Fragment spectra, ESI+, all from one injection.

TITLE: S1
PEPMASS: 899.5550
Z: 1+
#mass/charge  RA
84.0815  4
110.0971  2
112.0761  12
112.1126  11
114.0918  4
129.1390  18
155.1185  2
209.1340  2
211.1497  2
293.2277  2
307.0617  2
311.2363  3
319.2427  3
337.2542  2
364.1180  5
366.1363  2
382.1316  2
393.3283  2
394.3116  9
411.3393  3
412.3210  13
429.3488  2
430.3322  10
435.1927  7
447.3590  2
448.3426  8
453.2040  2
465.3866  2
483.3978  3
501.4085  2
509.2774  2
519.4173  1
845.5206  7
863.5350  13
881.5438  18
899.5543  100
Precursor loses H2O to 881.5438, 2 H2O to 863.5350. By mass alone: 155.1185 C8H15N2O+, 129.1390 C7H17N2+, 114.0918 C6H12NO+, 112.1126 C7H14N+, 112.0761 C6H10NO+, 110.0971 C7H12N+, 84.0815 C5H10N+. Often a marker: 84.0815 (lysine or pipecolate immonium); isomers are possible. Formula: undetermined. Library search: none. Elutes at 6.5 min.

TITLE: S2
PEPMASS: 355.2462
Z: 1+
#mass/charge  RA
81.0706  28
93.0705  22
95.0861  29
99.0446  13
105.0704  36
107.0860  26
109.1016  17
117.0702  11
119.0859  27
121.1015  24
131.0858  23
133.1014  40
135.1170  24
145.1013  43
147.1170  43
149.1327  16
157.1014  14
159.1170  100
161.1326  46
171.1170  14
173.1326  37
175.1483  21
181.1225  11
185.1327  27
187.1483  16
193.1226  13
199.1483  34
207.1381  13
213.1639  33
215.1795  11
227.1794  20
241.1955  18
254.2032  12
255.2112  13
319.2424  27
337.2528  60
By mass alone: 173.1326 C13H17+, 171.1170 C13H15+, 161.1326 C12H17+, 159.1170 C12H15+, 157.1014 C12H13+, 149.1327 C11H17+, 147.1170 C11H15+, 145.1013 C11H13+, 135.1170 C10H15+, 133.1014 C10H13+, 131.0858 C10H11+, 121.1015 C9H13+, 119.0859 C9H11+, 117.0702 C9H9+, 109.1016 C8H13+, 107.0860 C8H11+, 105.0704 C8H9+, 99.0446 C5H7O2+, 95.0861 C7H11+, 93.0705 C7H9+, 81.0706 C6H9+. Formula: undetermined. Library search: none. Elutes at 6.9 min.

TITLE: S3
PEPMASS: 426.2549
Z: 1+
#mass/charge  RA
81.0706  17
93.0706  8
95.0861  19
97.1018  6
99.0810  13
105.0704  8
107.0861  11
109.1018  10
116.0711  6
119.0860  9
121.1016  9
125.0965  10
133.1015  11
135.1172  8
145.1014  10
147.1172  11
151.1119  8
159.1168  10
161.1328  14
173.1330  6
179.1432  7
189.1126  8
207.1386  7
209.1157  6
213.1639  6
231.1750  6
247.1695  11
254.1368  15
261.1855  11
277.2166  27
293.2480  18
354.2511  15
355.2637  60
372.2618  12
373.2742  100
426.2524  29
By mass alone: 173.1330 C13H17+, 161.1328 C12H17+, 159.1168 C12H15+, 147.1172 C11H15+, 145.1014 C11H13+, 135.1172 C10H15+, 133.1015 C10H13+, 125.0965 C8H13O+, 121.1016 C9H13+, 119.0860 C9H11+, 116.0711 C5H10NO2+, 109.1018 C8H13+, 107.0861 C8H11+, 105.0704 C8H9+, 99.0810 C6H11O+, 97.1018 C7H13+, 95.0861 C7H11+, 93.0706 C7H9+, 81.0706 C6H9+. Formula: undetermined. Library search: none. Elutes at 6.4 min.

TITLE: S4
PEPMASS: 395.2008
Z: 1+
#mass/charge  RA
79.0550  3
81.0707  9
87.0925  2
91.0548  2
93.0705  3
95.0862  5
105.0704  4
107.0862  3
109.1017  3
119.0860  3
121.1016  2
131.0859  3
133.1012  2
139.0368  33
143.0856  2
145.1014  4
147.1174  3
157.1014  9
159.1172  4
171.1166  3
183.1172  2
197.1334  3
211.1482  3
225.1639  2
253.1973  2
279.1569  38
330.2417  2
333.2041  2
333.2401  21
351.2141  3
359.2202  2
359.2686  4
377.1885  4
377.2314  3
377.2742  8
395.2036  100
By mass alone: 171.1166 C13H15+, 159.1172 C12H15+, 157.1014 C12H13+, 147.1174 C11H15+, 145.1014 C11H13+, 143.0856 C11H11+, 133.1012 C10H13+, 131.0859 C10H11+, 121.1016 C9H13+, 119.0860 C9H11+, 109.1017 C8H13+, 107.0862 C8H11+, 105.0704 C8H9+, 95.0862 C7H11+, 93.0705 C7H9+, 87.0925 C4H11N2+, 81.0707 C6H9+, 79.0550 C6H7+. Formula: undetermined. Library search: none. Elutes at 6.8 min.

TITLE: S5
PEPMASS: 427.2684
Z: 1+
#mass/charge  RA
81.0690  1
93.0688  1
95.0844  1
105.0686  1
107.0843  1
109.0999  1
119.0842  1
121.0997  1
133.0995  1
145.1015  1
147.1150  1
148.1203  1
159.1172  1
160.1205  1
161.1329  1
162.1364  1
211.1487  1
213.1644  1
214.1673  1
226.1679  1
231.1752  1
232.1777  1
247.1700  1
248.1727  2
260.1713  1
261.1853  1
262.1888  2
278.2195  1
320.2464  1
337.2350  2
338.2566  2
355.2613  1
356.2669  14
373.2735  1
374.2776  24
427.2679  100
Tentative composition C21H40NaO7+. This ion alone may not settle the call. Elutes at 6.4 min.

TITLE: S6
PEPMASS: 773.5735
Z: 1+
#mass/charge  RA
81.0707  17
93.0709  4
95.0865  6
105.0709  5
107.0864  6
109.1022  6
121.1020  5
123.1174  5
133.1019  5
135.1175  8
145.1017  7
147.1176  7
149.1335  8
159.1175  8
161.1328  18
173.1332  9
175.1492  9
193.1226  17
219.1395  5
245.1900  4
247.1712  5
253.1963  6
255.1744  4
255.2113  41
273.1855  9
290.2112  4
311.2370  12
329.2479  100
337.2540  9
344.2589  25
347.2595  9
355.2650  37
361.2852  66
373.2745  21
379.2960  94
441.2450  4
By mass alone: 173.1332 C13H17+, 161.1328 C12H17+, 159.1175 C12H15+, 149.1335 C11H17+, 147.1176 C11H15+, 145.1017 C11H13+, 135.1175 C10H15+, 133.1019 C10H13+, 109.1022 C8H13+, 107.0864 C8H11+, 105.0709 C8H9+, 95.0865 C7H11+, 81.0707 C6H9+. Formula: undetermined. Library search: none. Elutes at 6.7 min.

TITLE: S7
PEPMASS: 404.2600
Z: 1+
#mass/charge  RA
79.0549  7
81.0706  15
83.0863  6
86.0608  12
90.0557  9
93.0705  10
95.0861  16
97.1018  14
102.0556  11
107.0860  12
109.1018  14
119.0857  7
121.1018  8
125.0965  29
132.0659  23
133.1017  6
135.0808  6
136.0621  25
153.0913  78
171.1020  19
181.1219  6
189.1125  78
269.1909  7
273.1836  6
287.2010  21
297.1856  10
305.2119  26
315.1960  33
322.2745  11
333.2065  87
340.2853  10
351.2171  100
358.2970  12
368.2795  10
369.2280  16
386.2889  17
By mass alone: 136.0621 C5H6N5+, 135.0808 C9H11O+, 133.1017 C10H13+, 132.0659 C5H10NO3+, 125.0965 C8H13O+, 121.1018 C9H13+, 119.0857 C9H11+, 109.1018 C8H13+, 107.0860 C8H11+, 102.0556 C4H8NO2+, 97.1018 C7H13+, 95.0861 C7H11+, 93.0705 C7H9+, 90.0557 C3H8NO2+, 86.0608 C4H8NO+, 83.0863 C6H11+, 81.0706 C6H9+, 79.0549 C6H7+. Often a marker: 136.0621 (protonated adenine); isomers are possible. Formula: undetermined. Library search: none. Elutes at 6.9 min.

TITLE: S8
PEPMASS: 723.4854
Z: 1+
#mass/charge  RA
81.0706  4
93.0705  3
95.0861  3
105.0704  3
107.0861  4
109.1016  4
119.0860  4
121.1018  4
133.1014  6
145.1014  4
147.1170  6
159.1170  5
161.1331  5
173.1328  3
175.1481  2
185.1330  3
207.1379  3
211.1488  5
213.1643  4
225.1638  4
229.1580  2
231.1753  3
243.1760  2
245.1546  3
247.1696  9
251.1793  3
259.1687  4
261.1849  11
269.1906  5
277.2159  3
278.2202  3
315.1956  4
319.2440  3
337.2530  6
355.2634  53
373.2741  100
By mass alone: 161.1331 C12H17+, 159.1170 C12H15+, 147.1170 C11H15+, 133.1014 C10H13+. Ranked ion formulas (unconfirmed): C44H67O8+ 0.46. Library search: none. Elutes at 6.4 min.

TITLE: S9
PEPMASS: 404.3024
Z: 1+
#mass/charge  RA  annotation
86.0607  24  C4H8NO+
104.0712  100  C4H10NO2+
109.1016  1
155.1070  2
173.1175  3
187.1332  2
204.1598  12  C10H22NO3+
290.1964  7  C14H28NO5+
292.2273  3
404.3025  20  C21H42NO6+ precursor
Tentative composition C21H42NO6+. This ion alone may not settle the call. Confidence 0.71. Elutes at 6.4 min.

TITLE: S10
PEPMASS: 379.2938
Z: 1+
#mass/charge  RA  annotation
79.0549  4  C6H7+
81.0706  13  C6H9+
93.0705  5  C7H9+
95.0862  8  C7H11+
105.0704  5  C8H9+
107.0860  5  C8H11+
109.1017  9  C8H13+
119.0858  4
121.1016  7  C9H13+
123.1173  5  C9H15+
131.0855  4
133.1015  4
135.0806  5  C9H11O+
139.1120  6  C9H15O+
145.1012  4
147.0807  9  C10H11O+
149.0964  4
151.0755  6  C9H11O2+
161.0962  4  C11H13O+
163.0757  9  C10H11O2+
173.1177  5  C9H17O3+
175.0757  9  C11H11O2+
175.1116  5  C12H15O+
185.0966  4
203.1073  4
227.1797  6
245.1903  12  C17H25O+
255.1751  7
273.1849  13
290.2119  9  C18H28NO2+
293.2113  6  C18H29O3+
307.2275  5  C19H31O3+
344.2587  42  C22H34NO2+
361.2039  6
361.2852  100  C22H37N2O2+
379.2972  35  C22H39N2O3+ precursor
Likely formula C22H38N2O3 ([M+H]+, ion C22H39N2O3+). Confidence 0.89. Elutes at 6.9 min.

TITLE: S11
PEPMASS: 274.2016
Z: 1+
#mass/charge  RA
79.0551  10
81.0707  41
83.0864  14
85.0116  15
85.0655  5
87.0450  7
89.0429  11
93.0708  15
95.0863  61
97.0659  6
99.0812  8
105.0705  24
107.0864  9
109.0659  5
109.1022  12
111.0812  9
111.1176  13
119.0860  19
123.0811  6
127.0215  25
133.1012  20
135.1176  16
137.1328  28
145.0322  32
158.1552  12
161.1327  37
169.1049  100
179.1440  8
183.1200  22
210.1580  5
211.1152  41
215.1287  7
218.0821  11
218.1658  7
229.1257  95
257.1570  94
Tentative composition C14H28NO4+. Elutes at 6.5 min.

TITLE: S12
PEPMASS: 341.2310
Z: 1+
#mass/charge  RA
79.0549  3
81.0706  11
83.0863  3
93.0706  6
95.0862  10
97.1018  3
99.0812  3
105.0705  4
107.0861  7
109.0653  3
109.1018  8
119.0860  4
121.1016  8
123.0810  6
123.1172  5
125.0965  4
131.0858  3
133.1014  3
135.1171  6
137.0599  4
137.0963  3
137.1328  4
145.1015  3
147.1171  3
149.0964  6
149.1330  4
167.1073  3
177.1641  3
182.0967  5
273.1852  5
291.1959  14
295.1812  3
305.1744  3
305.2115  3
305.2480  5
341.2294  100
By mass alone: 149.1330 C11H17+, 149.0964 C10H13O+, 147.1171 C11H15+, 145.1015 C11H13+, 137.1328 C10H17+, 137.0963 C9H13O+, 135.1171 C10H15+, 133.1014 C10H13+, 131.0858 C10H11+, 125.0965 C8H13O+, 123.1172 C9H15+, 123.0810 C8H11O+, 121.1016 C9H13+, 119.0860 C9H11+, 109.1018 C8H13+, 109.0653 C7H9O+, 107.0861 C8H11+, 105.0705 C8H9+, 99.0812 C6H11O+, 97.1018 C7H13+, 95.0862 C7H11+, 93.0706 C7H9+, 83.0863 C6H11+, 81.0706 C6H9+, 79.0549 C6H7+. Ranked ion formulas (unconfirmed): C19H33O5+ 0.39. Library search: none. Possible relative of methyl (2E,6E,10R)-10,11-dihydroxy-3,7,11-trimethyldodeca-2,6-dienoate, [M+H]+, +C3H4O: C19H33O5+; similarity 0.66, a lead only. Elutes at 6.4 min.

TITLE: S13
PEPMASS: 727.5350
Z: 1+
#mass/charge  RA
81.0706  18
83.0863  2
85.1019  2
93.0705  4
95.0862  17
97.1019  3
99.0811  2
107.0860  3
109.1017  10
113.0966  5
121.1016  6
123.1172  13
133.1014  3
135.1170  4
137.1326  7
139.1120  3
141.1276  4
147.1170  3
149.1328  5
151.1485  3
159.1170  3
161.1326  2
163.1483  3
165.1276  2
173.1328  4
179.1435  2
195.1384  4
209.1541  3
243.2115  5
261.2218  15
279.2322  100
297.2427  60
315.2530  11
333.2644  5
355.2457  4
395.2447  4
Ranked ion formulas (unconfirmed): C41H75O10+ 0.66. The first would be C41H74O10 as [M+H]+. Under C41H75O10+: fragments: 333.2644 C18H37O5+, 315.2530 C18H35O4+, 297.2427 C18H33O3+, 279.2322 C18H31O2+, 261.2218 C18H29O+, 243.2115 C18H27+, 173.1328 C13H17+, 149.1328 C11H17+, 137.1326 C10H17+, 135.1170 C10H15+, 123.1172 C9H15+, 121.1016 C9H13+, 113.0966 C7H13O+, 109.1017 C8H13+, 95.0862 C7H11+, 81.0706 C6H9+. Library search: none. Elutes at 6.7 min.

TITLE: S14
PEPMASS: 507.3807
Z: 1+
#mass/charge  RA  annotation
86.0972  18  C5H12N+
95.0862  6  C7H11+
99.0923  9  C5H11N2+
100.0763  76  C5H10NO+
107.0861  6  C8H11+
117.1027  50  C5H13N2O+
154.0866  14  C8H12NO2+
155.0896  6
156.0659  8  C7H10NO3+
182.0816  22  C9H12NO3+
183.0853  13
184.0608  27  C8H10NO4+
185.0643  12
199.1456  11  C10H19N2O2+
200.0921  42  C9H14NO4+
201.0956  22
202.1078  6  C9H16NO4+
213.1644  7  C16H21+
228.0869  16  C10H14NO5+
229.0904  12
269.1502  9  C13H21N2O4+
270.1537  8
295.1662  12  C15H23N2O4+
296.1693  14
313.1760  30  C15H25N2O5+
314.1796  46
319.2427  10
337.2528  27
341.1712  13
342.1745  20
394.3110  7  C27H40NO+
453.3484  100  C29H45N2O2+
471.3599  34  C29H47N2O3+
489.2394  12
489.3728  17
507.3763  8  C29H51N2O5+ precursor
Tentative composition C29H51N2O5+. Class: Steroids and steroid derivatives. Confidence 0.85. Elutes at 6.5 min.

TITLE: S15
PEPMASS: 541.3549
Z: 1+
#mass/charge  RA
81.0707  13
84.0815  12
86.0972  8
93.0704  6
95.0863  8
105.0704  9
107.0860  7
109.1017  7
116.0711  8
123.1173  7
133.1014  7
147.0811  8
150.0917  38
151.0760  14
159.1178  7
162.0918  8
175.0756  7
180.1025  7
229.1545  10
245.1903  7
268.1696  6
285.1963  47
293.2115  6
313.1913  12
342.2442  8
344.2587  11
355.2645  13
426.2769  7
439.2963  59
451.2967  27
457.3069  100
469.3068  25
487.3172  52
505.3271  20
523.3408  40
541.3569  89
By mass alone: 159.1178 C12H15+, 150.0917 C9H12NO+, 133.1014 C10H13+, 123.1173 C9H15+, 116.0711 C5H10NO2+, 109.1017 C8H13+, 107.0860 C8H11+, 105.0704 C8H9+, 95.0863 C7H11+, 93.0704 C7H9+, 86.0972 C5H12N+, 84.0815 C5H10N+, 81.0707 C6H9+. Formula: undetermined. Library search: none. Elutes at 6.5 min.

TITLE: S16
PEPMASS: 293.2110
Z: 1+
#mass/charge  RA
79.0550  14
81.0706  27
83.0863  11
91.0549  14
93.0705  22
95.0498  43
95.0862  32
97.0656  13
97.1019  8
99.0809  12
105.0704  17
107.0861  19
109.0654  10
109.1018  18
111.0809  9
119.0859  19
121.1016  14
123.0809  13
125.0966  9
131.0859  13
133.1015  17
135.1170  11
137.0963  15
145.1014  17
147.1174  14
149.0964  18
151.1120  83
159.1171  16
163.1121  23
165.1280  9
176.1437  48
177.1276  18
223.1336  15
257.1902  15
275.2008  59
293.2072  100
Precursor loses H2O to 275.2008, 2 H2O to 257.1902. By mass alone: 165.1280 C11H17O+, 159.1171 C12H15+, 151.1120 C10H15O+, 149.0964 C10H13O+, 147.1174 C11H15+, 145.1014 C11H13+, 135.1170 C10H15+, 133.1015 C10H13+, 131.0859 C10H11+, 125.0966 C8H13O+, 123.0809 C8H11O+, 121.1016 C9H13+, 119.0859 C9H11+, 111.0809 C7H11O+, 109.1018 C8H13+, 109.0654 C7H9O+, 107.0861 C8H11+, 105.0704 C8H9+, 99.0809 C6H11O+, 97.1019 C7H13+, 97.0656 C6H9O+, 95.0862 C7H11+, 95.0498 C6H7O+, 93.0705 C7H9+, 91.0549 C7H7+, 83.0863 C6H11+, 81.0706 C6H9+, 79.0550 C6H7+. Often a marker: 91.0549 (benzyl or tropylium); isomers are possible. Formula: undetermined. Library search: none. Elutes at 6.7 min.

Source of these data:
Species: Mus musculus
MS platform: Q Exactive
Preparation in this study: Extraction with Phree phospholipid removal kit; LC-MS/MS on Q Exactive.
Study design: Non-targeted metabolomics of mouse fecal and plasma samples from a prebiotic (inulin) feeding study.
Extract: Phree phospholipid removal kit
Treatment: inulin prebiotic
Material: feces
Study: Plasma and Fecal Samples
Repository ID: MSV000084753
